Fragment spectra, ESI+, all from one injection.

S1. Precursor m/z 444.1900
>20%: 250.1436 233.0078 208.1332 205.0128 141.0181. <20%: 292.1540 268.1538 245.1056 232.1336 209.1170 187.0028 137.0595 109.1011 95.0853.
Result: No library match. No formula scored well. Fragments with one fitting formula: 141.0181 C6H5O4+, 109.1011 C8H13+, 95.0853 C7H11+. Elutes at 263 s.

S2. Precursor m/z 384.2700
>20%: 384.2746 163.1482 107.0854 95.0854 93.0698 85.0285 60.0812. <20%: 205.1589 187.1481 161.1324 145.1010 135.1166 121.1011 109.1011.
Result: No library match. No formula scored well. Fragments with one fitting formula: 163.1482 C12H19+, 161.1324 C12H17+, 145.1010 C11H13+, 135.1166 C10H15+, 121.1011 C9H13+, 109.1011 C8H13+, 107.0854 C8H11+, 95.0854 C7H11+, 93.0698 C7H9+, 85.0285 C4H5O2+, 60.0812 C3H10N+. Elutes at 267 s.

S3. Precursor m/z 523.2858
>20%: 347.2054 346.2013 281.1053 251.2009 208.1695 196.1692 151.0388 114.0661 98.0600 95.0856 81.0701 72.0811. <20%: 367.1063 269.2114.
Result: Best ion formula, uncertain: C23H43N2O11+. A better scan would help confirm this. Elutes at 271 s.
Peak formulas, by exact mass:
72.0811: C4H10N+
81.0701: C6H9+
95.0856: C7H11+
98.0600: C5H8NO+
151.0388: C8H7O3+
196.1692: C12H22NO+
208.1695: C13H22NO+
251.2009: C16H27O2+
269.2114: C16H29O3+
281.1053: C17H15NO3+•
346.2013: C20H28NO4+

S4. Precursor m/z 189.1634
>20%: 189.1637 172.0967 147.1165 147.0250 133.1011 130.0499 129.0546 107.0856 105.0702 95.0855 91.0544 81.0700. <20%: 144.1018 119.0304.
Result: Ion formula C14H21+; adduct and structure open. Elutes at 272 s.

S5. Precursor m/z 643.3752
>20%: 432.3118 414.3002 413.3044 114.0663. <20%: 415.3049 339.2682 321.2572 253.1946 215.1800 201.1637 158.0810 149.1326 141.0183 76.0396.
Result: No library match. No formula scored well. Fragments with one fitting formula: 158.0810 C7H12NO3+, 141.0183 C6H5O4+, 114.0663 C4H8N3O+, 76.0396 C2H6NO2+. Elutes at 274 s.

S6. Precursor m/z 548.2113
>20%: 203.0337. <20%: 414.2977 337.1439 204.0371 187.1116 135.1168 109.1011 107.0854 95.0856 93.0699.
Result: Best ion formula, uncertain: C27H34NO11+. Elutes at 279 s.
Peak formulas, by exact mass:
93.0699: C7H9+
107.0854: C8H11+
109.1011: C8H13+
135.1168: C10H15+
187.1116: C13H15O+
203.0337: C11H7O4+

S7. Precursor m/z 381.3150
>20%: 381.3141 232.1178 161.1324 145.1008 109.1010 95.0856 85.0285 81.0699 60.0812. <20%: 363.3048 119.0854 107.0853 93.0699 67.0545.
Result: Best ion formula, uncertain: C27H41O+. May be an in-source fragment. Elutes at 280 s.
Peak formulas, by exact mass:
67.0545: C5H7+
81.0699: C6H9+
93.0699: C7H9+
95.0856: C7H11+
107.0853: C8H11+
109.1010: C8H13+
119.0854: C9H11+
145.1008: C11H13+
161.1324: C12H17+
363.3048: C27H39+
381.3141: C27H41O+ precursor

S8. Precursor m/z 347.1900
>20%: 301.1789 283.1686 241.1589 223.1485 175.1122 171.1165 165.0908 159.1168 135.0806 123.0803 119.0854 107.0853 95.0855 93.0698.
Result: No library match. No formula scored well. Fragments with one fitting formula: 171.1165 C13H15+, 159.1168 C12H15+, 135.0806 C9H11O+, 123.0803 C8H11O+, 119.0854 C9H11+, 107.0853 C8H11+, 95.0855 C7H11+, 93.0698 C7H9+. Elutes at 284 s.

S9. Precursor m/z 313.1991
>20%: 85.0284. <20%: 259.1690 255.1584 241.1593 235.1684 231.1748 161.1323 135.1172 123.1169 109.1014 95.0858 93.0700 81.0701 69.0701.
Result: Best ion formula, uncertain: C17H29O5+. This ion alone may not settle the call. Elutes at 286 s.
Peak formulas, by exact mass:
69.0701: C5H9+
81.0701: C6H9+
85.0284: C4H5O2+
93.0700: C7H9+
95.0858: C7H11+
109.1014: C8H13+
123.1169: C9H15+
135.1172: C10H15+
161.1323: C12H17+
231.1748: C16H23O+
235.1684: C15H23O2+
241.1593: C17H21O+
255.1584: C14H23O4+
259.1690: C17H23O2+

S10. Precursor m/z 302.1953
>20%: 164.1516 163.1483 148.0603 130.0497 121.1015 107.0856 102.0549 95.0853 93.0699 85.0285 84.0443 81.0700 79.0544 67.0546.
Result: Tentatively Glu-C10:0, CCCCCCCCCC(=O)NC(CCC(=O)O)C(=O)O (C15H27NO5, [M+H]+). Likely class: Carboxylic acids and derivatives. Elutes at 289 s.
Peak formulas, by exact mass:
67.0546: C5H7+
79.0544: C6H7+
81.0700: C6H9+
84.0443: C4H6NO+
85.0285: C4H5O2+
93.0699: C7H9+
95.0853: C7H11+
102.0549: C4H8NO2+
107.0856: C8H11+
121.1015: C9H13+
130.0497: C5H8NO3+
148.0603: C5H10NO4+
163.1483: C12H19+
Possible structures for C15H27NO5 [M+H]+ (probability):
Glu-C10:0, CCCCCCCCCC(=O)NC(CCC(=O)O)C(=O)O (0.69)
none of these (0.31)

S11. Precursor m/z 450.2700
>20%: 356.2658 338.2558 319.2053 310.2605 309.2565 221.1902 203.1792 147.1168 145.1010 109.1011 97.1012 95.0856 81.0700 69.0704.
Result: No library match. No formula scored well. Fragments with one fitting formula: 147.1168 C11H15+, 145.1010 C11H13+, 109.1011 C8H13+, 97.1012 C7H13+, 95.0856 C7H11+, 81.0700 C6H9+, 69.0704 C5H9+. Elutes at 289 s.

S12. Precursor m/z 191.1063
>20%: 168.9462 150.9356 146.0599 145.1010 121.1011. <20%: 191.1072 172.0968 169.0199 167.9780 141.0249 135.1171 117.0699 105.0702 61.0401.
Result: Best ion formula, uncertain: C12H15O2+. Some main peaks are unassigned, so the spectrum may be mixed. Elutes at 292 s.

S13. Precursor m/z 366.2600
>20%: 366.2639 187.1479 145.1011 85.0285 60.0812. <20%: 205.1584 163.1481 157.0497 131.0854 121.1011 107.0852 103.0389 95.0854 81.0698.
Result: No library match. Formula candidates: C16H36N3O6+ (95% of fragment height). Fragments with one fitting formula: 163.1481 C12H19+, 157.0497 C7H9O4+, 145.1011 C11H13+, 131.0854 C10H11+, 121.1011 C9H13+, 107.0852 C8H11+, 103.0389 C4H7O3+, 95.0854 C7H11+, 85.0285 C4H5O2+, 81.0698 C6H9+, 60.0812 C3H10N+. Elutes at 293 s.

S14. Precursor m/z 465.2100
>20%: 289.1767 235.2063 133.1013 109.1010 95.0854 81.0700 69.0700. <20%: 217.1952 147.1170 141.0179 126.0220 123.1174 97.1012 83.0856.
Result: Best ion formula, uncertain: C22H34NaO9+. This ion alone may not settle the call. Elutes at 297 s.
Peak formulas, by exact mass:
69.0700: C5H9+
81.0700: C6H9+
83.0856: C6H11+
95.0854: C7H11+
97.1012: C7H13+
109.1010: C8H13+
123.1174: C9H15+
133.1013: C10H13+
141.0179: C6H5O4+
147.1170: C11H15+
217.1952: C16H25+
235.2063: C16H27O+
289.1767: C16H26NaO3+

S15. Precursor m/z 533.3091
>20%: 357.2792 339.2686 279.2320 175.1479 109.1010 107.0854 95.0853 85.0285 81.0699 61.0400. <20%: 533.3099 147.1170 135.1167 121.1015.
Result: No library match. No formula scored well. Fragments with one fitting formula: 147.1170 C11H15+, 135.1167 C10H15+, 121.1015 C9H13+, 109.1010 C8H13+, 107.0854 C8H11+, 95.0853 C7H11+, 85.0285 C4H5O2+, 81.0699 C6H9+. Elutes at 297 s.

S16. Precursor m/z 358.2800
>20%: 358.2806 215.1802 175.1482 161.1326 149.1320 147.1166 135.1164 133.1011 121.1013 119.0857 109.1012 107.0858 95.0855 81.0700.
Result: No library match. No formula scored well. Fragments with one fitting formula: 149.1320 C11H17+, 147.1166 C11H15+, 135.1164 C10H15+, 133.1011 C10H13+, 121.1013 C9H13+, 119.0857 C9H11+, 109.1012 C8H13+, 107.0858 C8H11+, 95.0855 C7H11+, 81.0700 C6H9+. Elutes at 298 s.

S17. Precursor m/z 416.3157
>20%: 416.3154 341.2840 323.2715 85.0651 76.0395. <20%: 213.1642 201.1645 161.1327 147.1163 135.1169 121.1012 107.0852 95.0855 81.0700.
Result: [M+H-H2O]+ of C26H43NO4, probably Glycolithocholic acid, CC(CCC(=O)NCC(=O)O)C1CCC2C3CCC4CC(O)CCC4(C)C3CCC12C. Likely class: Steroids and steroid derivatives. Elutes at 302 s.
Peak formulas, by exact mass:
76.0395: C2H6NO2+
81.0700: C6H9+
85.0651: C5H9O+
95.0855: C7H11+
107.0852: C8H11+
121.1012: C9H13+
135.1169: C10H15+
147.1163: C11H15+
161.1327: C12H17+
201.1645: C15H21+
213.1642: C16H21+
341.2840: C24H37O+
416.3154: C26H42NO3+ precursor
Possible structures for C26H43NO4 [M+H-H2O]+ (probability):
Glycolithocholic acid, CC(CCC(=O)NCC(=O)O)C1CCC2C3CCC4CC(O)CCC4(C)C3CCC12C (0.82)
none of these (0.18)

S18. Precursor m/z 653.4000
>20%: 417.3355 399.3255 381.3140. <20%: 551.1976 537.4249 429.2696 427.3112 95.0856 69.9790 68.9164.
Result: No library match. Formula candidates: C34H57N2O10+ (75% of fragment height). Fragments with one fitting formula: 95.0856 C7H11+. Elutes at 311 s.

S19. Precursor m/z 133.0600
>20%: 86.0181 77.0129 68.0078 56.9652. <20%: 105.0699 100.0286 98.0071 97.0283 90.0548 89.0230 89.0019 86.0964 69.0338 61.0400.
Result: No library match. No formula scored well. Fragments with one fitting formula: 89.0230 C3H5O3+. Elutes at 313 s.

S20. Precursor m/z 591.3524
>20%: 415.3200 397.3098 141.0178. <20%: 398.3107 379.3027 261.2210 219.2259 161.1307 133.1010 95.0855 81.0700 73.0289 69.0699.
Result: Likely formula C33H50O9 ([M+H]+, ion C33H51O9+). Likely class: Steroids and steroid derivatives. Elutes at 314 s.
Peak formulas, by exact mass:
69.0699: C5H9+
73.0289: C3H5O2+
81.0700: C6H9+
95.0855: C7H11+
133.1010: C10H13+
141.0178: C6H5O4+
261.2210: C18H29O+
397.3098: C27H41O2+
415.3200: C27H43O3+

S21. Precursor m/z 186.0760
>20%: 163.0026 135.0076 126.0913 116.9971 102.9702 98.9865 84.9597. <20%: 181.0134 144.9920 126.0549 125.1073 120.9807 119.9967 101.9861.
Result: Ion formula C8H12NO4+; adduct and structure open. This ion alone may not settle the call. Some main peaks are unassigned, so the spectrum may be mixed. Elutes at 315 s.

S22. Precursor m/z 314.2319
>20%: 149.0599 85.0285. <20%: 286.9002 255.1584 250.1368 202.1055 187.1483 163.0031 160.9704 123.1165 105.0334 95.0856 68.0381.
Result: Best ion formula, uncertain: C17H32NO4+. A better scan would help confirm this. Elutes at 325 s.
Peak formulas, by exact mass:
85.0285: C4H5O2+
95.0856: C7H11+
105.0334: C7H5O+
123.1165: C9H15+
149.0599: C9H9O2+
187.1483: C14H19+
255.1584: C14H23O4+

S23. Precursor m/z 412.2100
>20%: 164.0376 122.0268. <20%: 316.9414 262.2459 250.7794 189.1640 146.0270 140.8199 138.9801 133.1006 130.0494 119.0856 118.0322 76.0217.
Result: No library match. No formula scored well. Fragments with one fitting formula: 133.1006 C10H13+, 130.0494 C5H8NO3+, 119.0856 C9H11+. Elutes at 342 s.

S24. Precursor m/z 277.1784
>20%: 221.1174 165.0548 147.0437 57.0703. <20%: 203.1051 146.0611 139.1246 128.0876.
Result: [M+H]+ of C17H24O3, probably 3,5-Di-tert-butyl-4-hydroxycinnamic acid, (E)-, CC(C)(C)c1cc(C=CC(=O)O)cc(C(C)(C)C)c1O. Likely class: Cinnamic acids and derivatives. Elutes at 357 s.
Peak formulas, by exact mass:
57.0703: C4H9+ from *C(C)(C)C
147.0437: C9H7O2+ coumaroyl acylium
165.0548: C9H9O3+
221.1174: C13H17O3+ from *c1cc(C=CC(=O)O)cc(C(C)(C)C)c1O
Possible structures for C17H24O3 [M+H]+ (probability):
3,5-Di-tert-butyl-4-hydroxycinnamic acid, (E)-, CC(C)(C)c1cc(C=CC(=O)O)cc(C(C)(C)C)c1O (0.71)
6,8-ditert-butyl-2-hydroxy-2,3-dihydrochromen-4-one, CC(C)(C)c1cc2c(c(C(C)(C)C)c1)OC(O)CC2=O (0.04)
none of these (0.25)

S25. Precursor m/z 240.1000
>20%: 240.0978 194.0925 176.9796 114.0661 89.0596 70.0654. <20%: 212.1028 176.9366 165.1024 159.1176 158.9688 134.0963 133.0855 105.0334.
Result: Likely formula C10H13N3O4 ([M+H]+, ion C10H14N3O4+). Elutes at 382 s.
Peak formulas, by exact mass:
70.0654: C4H8N+
89.0596: C4H9O2+
105.0334: C7H5O+
114.0661: C4H8N3O+
134.0963: C9H12N+
165.1024: C9H13N2O+
194.0925: C9H12N3O2+
212.1028: C9H14N3O3+
240.0978: C10H14N3O4+ precursor

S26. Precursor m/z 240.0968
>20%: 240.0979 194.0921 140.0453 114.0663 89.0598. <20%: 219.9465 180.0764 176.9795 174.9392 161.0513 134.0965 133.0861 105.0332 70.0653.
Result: Best ion formula, uncertain: C10H14N3O4+. Elutes at 413 s.
Peak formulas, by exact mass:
70.0653: C4H8N+
89.0598: C4H9O2+
105.0332: C7H5O+
114.0663: C4H8N3O+
134.0965: C9H12N+
140.0453: C5H6N3O2+
180.0764: C8H10N3O2+
194.0921: C9H12N3O2+
240.0979: C10H14N3O4+ precursor

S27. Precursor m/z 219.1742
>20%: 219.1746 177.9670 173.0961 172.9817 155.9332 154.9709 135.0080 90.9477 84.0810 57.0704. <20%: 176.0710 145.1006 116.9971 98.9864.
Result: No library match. No formula scored well. Fragments with one fitting formula: 145.1006 C11H13+, 57.0704 C4H9+. Elutes at 417 s.

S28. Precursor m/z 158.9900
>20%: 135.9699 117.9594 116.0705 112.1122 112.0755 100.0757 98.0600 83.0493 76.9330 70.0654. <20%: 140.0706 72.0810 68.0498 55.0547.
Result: Reads as inorganic or metal-containing ion. A better scan would help confirm this. Elutes at 420 s.

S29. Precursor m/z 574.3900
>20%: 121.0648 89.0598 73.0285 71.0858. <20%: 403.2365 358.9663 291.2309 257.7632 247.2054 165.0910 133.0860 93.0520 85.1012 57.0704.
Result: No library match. No formula scored well. Fragments with one fitting formula: 133.0860 C6H13O3+, 121.0648 C8H9O+, 89.0598 C4H9O2+, 85.1012 C6H13+, 73.0285 C3H5O2+, 71.0858 C5H11+, 57.0704 C4H9+. Elutes at 435 s.

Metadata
Organism: Homo sapiens
Mass spectrometer: Q Exactive
Preparation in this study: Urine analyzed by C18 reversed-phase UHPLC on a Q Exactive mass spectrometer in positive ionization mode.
This injection: material: urine; clinical group: type 1 diabetes; method: C18 RP-UHPLC positive mode, Q Exactive
Data set: SEED Grants - - Urine
Tags: GNPS, Urine, SEED Grants, Metabolomics
